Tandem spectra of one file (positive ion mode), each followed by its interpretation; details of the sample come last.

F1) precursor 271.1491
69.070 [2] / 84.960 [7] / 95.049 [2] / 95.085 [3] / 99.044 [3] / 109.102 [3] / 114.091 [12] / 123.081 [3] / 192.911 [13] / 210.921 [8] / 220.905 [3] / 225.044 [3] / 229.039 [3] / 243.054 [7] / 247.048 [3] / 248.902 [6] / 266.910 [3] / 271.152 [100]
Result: Fragments with one fitting formula: 109.102 C8H13+, 95.085 C7H11+, 69.070 C5H9+. Retention 69 s.

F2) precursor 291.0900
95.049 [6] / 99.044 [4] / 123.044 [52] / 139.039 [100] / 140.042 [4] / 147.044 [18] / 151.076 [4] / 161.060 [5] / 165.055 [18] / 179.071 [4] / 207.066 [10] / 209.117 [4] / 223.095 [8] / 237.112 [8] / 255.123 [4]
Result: Ranked ion formulas (unconfirmed): C12H19O6S+ 0.38. Retention 88 s.

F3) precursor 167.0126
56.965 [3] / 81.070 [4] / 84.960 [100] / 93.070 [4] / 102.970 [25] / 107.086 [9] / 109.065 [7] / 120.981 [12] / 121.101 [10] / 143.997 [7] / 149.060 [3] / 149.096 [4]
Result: Likely inorganic or metal-containing ion. Estimated probability 0.80. Retention 107 s.

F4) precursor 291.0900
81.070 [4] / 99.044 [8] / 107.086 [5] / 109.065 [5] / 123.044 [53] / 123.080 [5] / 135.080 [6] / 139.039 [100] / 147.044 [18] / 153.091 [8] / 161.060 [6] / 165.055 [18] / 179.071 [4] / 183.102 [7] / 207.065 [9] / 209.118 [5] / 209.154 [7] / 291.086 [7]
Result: Ranked ion formulas (unconfirmed): C12H19O6S+ 0.55. If right, neutral C12H18O6S, [M+H]+. If C12H19O6S+: fragment formulas: 209.118 C12H17O3+, 207.065 C11H11O4+, 183.102 C10H15O3+, 179.071 C10H11O3+, 165.055 C9H9O3+, 161.060 C10H9O2+, 153.091 C9H13O2+, 147.044 C9H7O2+, 139.039 C7H7O3+, 123.044 C7H7O2+, 109.065 C7H9O+, 107.086 C8H11+, 99.044 C5H7O2+, 81.070 C6H9+. Retention 123 s.

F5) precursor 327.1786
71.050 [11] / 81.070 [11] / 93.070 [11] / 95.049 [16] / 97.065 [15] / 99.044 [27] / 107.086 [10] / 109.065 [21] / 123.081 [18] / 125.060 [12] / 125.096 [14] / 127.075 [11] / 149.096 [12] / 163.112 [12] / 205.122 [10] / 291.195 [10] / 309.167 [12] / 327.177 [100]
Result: Tentative composition C15H28NaO6+. Another ion of the same compound would help confirm this. Estimated probability 0.74. Retention 131 s.
Peak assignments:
  327.177: C15H28NaO6+ (precursor)
  309.167: C15H26NaO5+ (H2O lost)
  205.122: C13H17O2+ (C2H11NaO4 lost)
  163.112: C11H15O+ (C4H13NaO5 lost)
  149.096: C10H13O+ (C5H15NaO5 lost)
  127.075: C7H11O2+
  125.060: C7H9O2+
  109.065: C7H9O+
  107.086: C8H11+
  99.044: C5H7O2+
  97.065: C6H9O+
  95.049: C6H7O+
  93.070: C7H9+
  81.070: C6H9+
  71.050: C4H7O+

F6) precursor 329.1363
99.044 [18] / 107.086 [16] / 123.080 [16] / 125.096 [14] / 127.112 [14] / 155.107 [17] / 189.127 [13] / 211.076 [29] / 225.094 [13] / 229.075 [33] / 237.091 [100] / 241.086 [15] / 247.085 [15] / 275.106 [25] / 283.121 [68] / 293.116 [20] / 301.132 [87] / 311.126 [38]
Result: Mass differences fit H2O to 311.126, 2 H2O to 293.116, 3 H2O to 275.106. Fragments with one fitting formula: 107.086 C8H11+. Retention 150 s.

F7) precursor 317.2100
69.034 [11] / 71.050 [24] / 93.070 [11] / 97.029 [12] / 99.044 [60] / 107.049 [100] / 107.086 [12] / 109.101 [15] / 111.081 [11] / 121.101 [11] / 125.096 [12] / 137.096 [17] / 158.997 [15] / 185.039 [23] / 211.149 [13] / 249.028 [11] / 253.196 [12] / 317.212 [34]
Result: Tentative composition C20H29O3+. A better scan would help confirm this. Estimated probability 0.88. Retention 192 s.
Peak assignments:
  317.212: C20H29O3+ (precursor)
  253.196: C19H25+ (CH2O2 + H2O lost)
  211.149: C16H19+ (C4H10O3 lost)
  137.096: C9H13O+ (C11H16O2 lost)
  111.081: C7H11O+
  109.101: C8H13+
  107.086: C8H11+
  107.049: C7H7O+
  99.044: C5H7O2+
  97.029: C5H5O2+
  93.070: C7H9+
  71.050: C4H7O+
  69.034: C4H5O+

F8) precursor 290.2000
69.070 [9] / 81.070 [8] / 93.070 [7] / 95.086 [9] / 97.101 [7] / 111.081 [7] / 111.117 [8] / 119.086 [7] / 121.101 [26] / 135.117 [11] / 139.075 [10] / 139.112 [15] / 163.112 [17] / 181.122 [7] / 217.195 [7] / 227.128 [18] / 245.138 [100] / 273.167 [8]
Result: Fragments with one fitting formula: 111.117 C8H15+, 97.101 C7H13+, 95.086 C7H11+, 81.070 C6H9+, 69.070 C5H9+. Retention 241 s.

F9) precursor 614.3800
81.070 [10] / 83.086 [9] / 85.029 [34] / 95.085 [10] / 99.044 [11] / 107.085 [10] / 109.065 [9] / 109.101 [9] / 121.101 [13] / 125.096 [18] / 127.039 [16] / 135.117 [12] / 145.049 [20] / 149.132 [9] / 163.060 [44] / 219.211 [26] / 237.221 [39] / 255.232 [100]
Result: Tentative composition C32H54NO10+. What was isolated is the M+2 isotope of that ion. Estimated probability 0.62. Retention 244 s.

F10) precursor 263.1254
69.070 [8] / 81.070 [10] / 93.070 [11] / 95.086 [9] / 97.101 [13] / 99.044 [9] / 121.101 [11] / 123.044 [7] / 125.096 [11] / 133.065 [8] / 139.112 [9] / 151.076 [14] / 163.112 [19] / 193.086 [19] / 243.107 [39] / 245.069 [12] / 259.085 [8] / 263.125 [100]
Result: Composition C13H20NaO4+; not identified further. Another ion of the same compound would help confirm this. Estimated probability 0.95. Retention 254 s.
Peak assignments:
  263.125: C13H20NaO4+ (precursor)
  193.086: C11H13O3+ (C2H7NaO lost)
  163.112: C11H15O+ (C2H5NaO3 lost)
  151.076: C9H11O2+ (C4H9NaO2 lost)
  139.112: C9H15O+ (C4H5NaO3 lost)
  133.065: C9H9O+ (C4H11NaO3 lost)
  123.044: C7H7O2+ (C6H13NaO2 lost)
  99.044: C5H7O2+ (C8H13NaO2 lost)
  97.101: C7H13+ (C6H7NaO4 lost)
  95.086: C7H11+ (C6H9NaO4 lost)
  93.070: C7H9+ (C6H11NaO4 lost)
  81.070: C6H9+ (C7H11NaO4 lost)
  69.070: C5H9+ (C8H11NaO4 lost)

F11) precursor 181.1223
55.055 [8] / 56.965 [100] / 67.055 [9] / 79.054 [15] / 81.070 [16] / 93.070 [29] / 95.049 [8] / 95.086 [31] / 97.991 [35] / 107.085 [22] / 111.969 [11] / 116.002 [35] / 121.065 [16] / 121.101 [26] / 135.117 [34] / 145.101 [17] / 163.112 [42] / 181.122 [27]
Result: Composition C11H17O2+; not identified further. Estimated probability 1.00. Retention 279 s.
Peak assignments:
  181.122: C11H17O2+ (precursor)
  163.112: C11H15O+ (H2O lost)
  145.101: C11H13+ (2 H2O lost)
  135.117: C10H15+ (CH2O2 lost)
  121.065: C8H9O+ (C3H8O lost)
  107.085: C8H11+ (C3H6O2 lost)
  95.086: C7H11+ (C4H6O2 lost)
  95.049: C6H7O+ (C5H10O lost)
  93.070: C7H9+ (C4H8O2 lost)
  81.070: C6H9+ (C5H8O2 lost)
  79.054: C6H7+ (C5H10O2 lost)
  67.055: C5H7+ (C6H10O2 lost)
  55.055: C4H7+ (C7H10O2 lost)

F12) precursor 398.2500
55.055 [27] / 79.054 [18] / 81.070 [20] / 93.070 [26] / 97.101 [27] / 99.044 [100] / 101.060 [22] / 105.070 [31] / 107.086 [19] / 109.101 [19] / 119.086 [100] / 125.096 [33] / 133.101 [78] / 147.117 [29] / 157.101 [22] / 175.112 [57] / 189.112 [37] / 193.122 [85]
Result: Fragments with one fitting formula: 157.101 C12H13+, 147.117 C11H15+, 119.086 C9H11+, 109.101 C8H13+, 107.086 C8H11+, 105.070 C8H9+, 97.101 C7H13+, 93.070 C7H9+, 81.070 C6H9+, 79.054 C6H7+, 55.055 C4H7+. Retention 291 s.

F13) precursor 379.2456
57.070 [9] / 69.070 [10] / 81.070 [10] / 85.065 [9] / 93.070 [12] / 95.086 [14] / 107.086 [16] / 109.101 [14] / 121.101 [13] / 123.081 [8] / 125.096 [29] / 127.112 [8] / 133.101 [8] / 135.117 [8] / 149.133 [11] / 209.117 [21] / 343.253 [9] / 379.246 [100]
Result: Ranked ion formulas (unconfirmed): C22H35O5+ 0.78; C17H35N2O7+ 0.08. If C22H35O5+: assigned ions: 209.117 C12H17O3+, 149.133 C11H17+, 135.117 C10H15+, 127.112 C8H15O+, 109.101 C8H13+, 107.086 C8H11+, 95.086 C7H11+, 93.070 C7H9+, 85.065 C5H9O+, 81.070 C6H9+, 69.070 C5H9+, 57.070 C4H9+. Retention 299 s.

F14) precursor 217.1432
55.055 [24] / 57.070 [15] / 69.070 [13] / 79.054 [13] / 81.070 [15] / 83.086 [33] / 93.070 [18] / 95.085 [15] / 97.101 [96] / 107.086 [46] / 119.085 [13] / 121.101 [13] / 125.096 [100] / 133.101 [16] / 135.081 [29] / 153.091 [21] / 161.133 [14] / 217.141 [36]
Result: [M+H]+ of C11H20O4; a weak lead is 10-Methoxy-10-oxodecanoic acid, COC(=O)CCCCCCCCC(=O)O or something close to it. Estimated probability 0.53. Retention 308 s.
Possible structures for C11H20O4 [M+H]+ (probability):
  Dimethyl azelate, COC(=O)CCCCCCCC(=O)OC, p=16%
  azelaic acid monoethyl ester, CCOC(=O)CCCCCCCC(=O)O, p=7%
  10-Methoxy-10-oxodecanoic acid, COC(=O)CCCCCCCCC(=O)O, p=6%
  something else, p=71%
Peak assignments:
  217.141: C11H21O4+ (precursor)
  153.091: C9H13O2+ (C2H8O2 lost)
  119.085: C9H11+ (C2H10O4 lost)
  107.086: C8H11+ (C3H10O4 lost)
  97.101: C7H13+ (C4H8O4 lost)
  95.085: C7H11+ (C4H10O4 lost)
  93.070: C7H9+ (C4H12O4 lost)
  83.086: C6H11+ (C5H10O4 lost)
  81.070: C6H9+ (C5H12O4 lost)
  79.054: C6H7+ (C5H14O4 lost)
  69.070: C5H9+ (C6H12O4 lost)
  57.070: C4H9+ (C7H12O4 lost)
  55.055: C4H7+ (C7H14O4 lost)

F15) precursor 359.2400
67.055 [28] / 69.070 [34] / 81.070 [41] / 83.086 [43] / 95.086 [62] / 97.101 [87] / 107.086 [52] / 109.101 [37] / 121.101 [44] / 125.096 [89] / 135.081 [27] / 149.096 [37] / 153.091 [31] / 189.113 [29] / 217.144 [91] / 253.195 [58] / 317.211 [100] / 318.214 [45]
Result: Tentative composition C17H36NaO6+. Another ion of the same compound would help confirm this. Estimated probability 0.87. Retention 309 s.
Peak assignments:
  217.144: C11H21O4+ (C6H15NaO2 lost)
  189.113: C9H17O4+ (C8H19NaO2 lost)
  153.091: C9H13O2+
  149.096: C10H13O+
  109.101: C8H13+
  107.086: C8H11+
  97.101: C7H13+
  95.086: C7H11+
  83.086: C6H11+
  81.070: C6H9+
  69.070: C5H9+
  67.055: C5H7+

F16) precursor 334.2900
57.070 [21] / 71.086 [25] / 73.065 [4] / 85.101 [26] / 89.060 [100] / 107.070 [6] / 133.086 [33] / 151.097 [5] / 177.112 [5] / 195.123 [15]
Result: Fragments with one fitting formula: 107.070 C4H11O3+, 89.060 C4H9O2+, 85.101 C6H13+, 71.086 C5H11+, 57.070 C4H9+. Often a marker: 89.060 (polyethylene glycol unit); isomers are possible. Retention 313 s.

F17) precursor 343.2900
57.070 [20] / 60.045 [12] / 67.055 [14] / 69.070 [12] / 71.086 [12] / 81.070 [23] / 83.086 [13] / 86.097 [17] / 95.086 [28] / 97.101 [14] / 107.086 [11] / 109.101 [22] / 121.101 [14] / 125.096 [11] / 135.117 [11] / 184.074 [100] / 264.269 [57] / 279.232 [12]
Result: Fragments with one fitting formula: 135.117 C10H15+, 109.101 C8H13+, 107.086 C8H11+, 97.101 C7H13+, 95.086 C7H11+, 86.097 C5H12N+, 83.086 C6H11+, 81.070 C6H9+, 71.086 C5H11+, 69.070 C5H9+, 67.055 C5H7+, 60.045 C2H6NO+, 57.070 C4H9+. Retention 327 s.

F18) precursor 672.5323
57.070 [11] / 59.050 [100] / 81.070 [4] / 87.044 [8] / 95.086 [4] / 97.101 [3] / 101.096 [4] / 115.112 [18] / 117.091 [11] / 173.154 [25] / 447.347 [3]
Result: Ranked ion formulas (unconfirmed): C38H75NO6P+ 0.70. If right, neutral C38H74NO6P, [M+H]+. If C38H75NO6P+: fragments: 173.154 C10H21O2+, 117.091 C6H13O2+, 115.112 C7H15O+, 87.044 C4H7O2+, 59.050 C3H7O+, 57.070 C4H9+. Retention 332 s.

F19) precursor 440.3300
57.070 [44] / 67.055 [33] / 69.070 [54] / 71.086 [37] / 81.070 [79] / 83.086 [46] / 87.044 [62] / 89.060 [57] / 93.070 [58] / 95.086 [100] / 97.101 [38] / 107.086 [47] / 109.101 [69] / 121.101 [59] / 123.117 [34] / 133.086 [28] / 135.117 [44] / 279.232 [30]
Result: Fragments with one fitting formula: 135.117 C10H15+, 123.117 C9H15+, 109.101 C8H13+, 107.086 C8H11+, 97.101 C7H13+, 95.086 C7H11+, 93.070 C7H9+, 89.060 C4H9O2+, 87.044 C4H7O2+, 83.086 C6H11+, 81.070 C6H9+, 71.086 C5H11+, 69.070 C5H9+, 67.055 C5H7+, 57.070 C4H9+. Often a marker: 89.060 (polyethylene glycol unit); isomers are possible. Retention 336 s.

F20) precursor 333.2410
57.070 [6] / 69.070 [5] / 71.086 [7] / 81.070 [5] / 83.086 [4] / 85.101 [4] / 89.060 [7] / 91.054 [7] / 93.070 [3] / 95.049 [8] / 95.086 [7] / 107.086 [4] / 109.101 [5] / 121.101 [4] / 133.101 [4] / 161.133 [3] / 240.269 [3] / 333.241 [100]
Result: Tentative composition C19H34NaO3+. Another ion of the same compound would help confirm this. Estimated probability 0.64. Retention 339 s.
Peak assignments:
  333.241: C19H34NaO3+ (precursor)
  161.133: C12H17+ (C7H17NaO3 lost)
  109.101: C8H13+
  107.086: C8H11+
  95.086: C7H11+
  95.049: C6H7O+
  93.070: C7H9+
  91.054: C7H7+
  85.101: C6H13+
  83.086: C6H11+
  81.070: C6H9+
  71.086: C5H11+
  69.070: C5H9+
  57.070: C4H9+

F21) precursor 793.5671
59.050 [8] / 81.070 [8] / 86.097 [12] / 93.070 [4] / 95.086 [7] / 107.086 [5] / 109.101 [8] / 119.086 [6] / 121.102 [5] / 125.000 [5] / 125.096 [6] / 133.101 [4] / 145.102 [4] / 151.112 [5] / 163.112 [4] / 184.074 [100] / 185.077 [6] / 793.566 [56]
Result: Fragments with one fitting formula: 119.086 C9H11+, 109.101 C8H13+, 107.086 C8H11+, 95.086 C7H11+, 86.097 C5H12N+, 81.070 C6H9+, 59.050 C3H7O+. Retention 342 s.

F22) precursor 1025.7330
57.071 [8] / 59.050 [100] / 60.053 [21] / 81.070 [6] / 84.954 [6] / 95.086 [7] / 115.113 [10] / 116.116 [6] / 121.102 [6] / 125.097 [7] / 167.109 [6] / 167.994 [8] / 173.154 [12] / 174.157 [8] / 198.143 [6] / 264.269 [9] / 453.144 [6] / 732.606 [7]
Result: Fragments with one fitting formula: 115.113 C7H15O+, 95.086 C7H11+, 81.070 C6H9+, 59.050 C3H7O+, 57.071 C4H9+. Retention 364 s.

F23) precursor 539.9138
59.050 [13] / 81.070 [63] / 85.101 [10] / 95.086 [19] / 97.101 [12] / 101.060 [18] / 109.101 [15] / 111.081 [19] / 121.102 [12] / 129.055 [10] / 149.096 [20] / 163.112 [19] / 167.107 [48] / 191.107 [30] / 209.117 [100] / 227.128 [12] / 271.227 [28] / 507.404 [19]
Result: Fragments with one fitting formula: 163.112 C11H15O+, 109.101 C8H13+, 97.101 C7H13+, 95.086 C7H11+, 85.101 C6H13+, 81.070 C6H9+, 59.050 C3H7O+. Retention 373 s.

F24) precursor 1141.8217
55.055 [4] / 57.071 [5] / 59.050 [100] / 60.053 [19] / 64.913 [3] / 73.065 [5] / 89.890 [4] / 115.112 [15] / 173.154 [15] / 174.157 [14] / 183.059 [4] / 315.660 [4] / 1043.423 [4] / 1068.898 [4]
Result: Fragments with one fitting formula: 59.050 C3H7O+, 57.071 C4H9+. Retention 379 s.

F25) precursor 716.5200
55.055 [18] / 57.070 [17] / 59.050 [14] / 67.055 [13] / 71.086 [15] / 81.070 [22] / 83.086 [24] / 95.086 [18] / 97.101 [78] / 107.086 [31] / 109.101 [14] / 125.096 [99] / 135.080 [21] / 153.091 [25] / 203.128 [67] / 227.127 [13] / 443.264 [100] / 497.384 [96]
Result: Tentative composition C39H75NO8P+. Likely class: Glycerophospholipids. Estimated probability 0.75. Retention 391 s.
Peak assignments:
  227.127: C12H19O4+
  203.128: C10H19O4+
  153.091: C9H13O2+
  109.101: C8H13+
  107.086: C8H11+
  97.101: C7H13+
  95.086: C7H11+
  83.086: C6H11+
  81.070: C6H9+
  71.086: C5H11+
  67.055: C5H7+
  59.050: C3H7O+
  57.070: C4H9+
  55.055: C4H7+

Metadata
Species: Homo sapiens
MS platform: Q Exactive
Extract: ethanol-water (9:1)
Clinical group: healthy
Method: C18 positive ESI, Q Exactive
Material: nasal cavity
Dataset: Amerindians UrbanizationGradient
Repository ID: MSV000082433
